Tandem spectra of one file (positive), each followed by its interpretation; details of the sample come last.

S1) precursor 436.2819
71.074 ... 6
71.086 ... 6 [C5H11+]
86.097 ... 65 [C5H12N+]
125.000 ... 15 [C2H6O4P+]
149.023 ... 8 [C8H5O3+]
163.015 ... 22 [C5H8O4P+]
181.026 ... 4 [C5H10O5P+]
184.073 ... 5 [C5H15NO4P+]
377.209 ... 11 [C18H34O6P+ (C3H9N lost)]
436.282 ... 100 [precursor]
Which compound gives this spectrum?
Ion formula probably C21H43NO6P+. Another ion of the same compound would help confirm this. Eluted at 1.1 min.

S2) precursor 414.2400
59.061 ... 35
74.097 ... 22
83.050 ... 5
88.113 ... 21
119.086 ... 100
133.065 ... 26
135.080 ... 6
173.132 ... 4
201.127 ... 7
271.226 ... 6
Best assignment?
By mass alone: 119.086 C9H11+, 88.113 C5H14N+, 74.097 C4H12N+, 59.061 C2H7N2+. Eluted at 1.1 min.

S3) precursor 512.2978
57.071 ... 4 [C4H9+]
60.082 ... 9 [C3H10N+]
71.086 ... 5 [C5H11+]
86.097 ... 42 [C5H12N+]
104.107 ... 8 [C5H14NO+]
125.000 ... 10 [C2H6O4P+]
139.016 ... 18 [C3H8O4P+]
184.073 ... 100 [C5H15NO4P+]
198.089 ... 16 [C6H17NO4P+]
512.299 ... 53 [precursor]
Which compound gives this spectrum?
A weak lead: PC 15:0;O, C23H46NO9P, [M+H]+. Eluted at 1.2 min.

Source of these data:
Organism or sample type: Homo sapiens
Preparation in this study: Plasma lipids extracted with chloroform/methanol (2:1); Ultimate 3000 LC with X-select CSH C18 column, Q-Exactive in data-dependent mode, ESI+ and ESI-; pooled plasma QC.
Extract: chloroform/methanol (2:1)
Material: plasma
Dataset: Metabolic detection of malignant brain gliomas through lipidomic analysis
Keywords: Malignant brain gliomas, Lipidomics
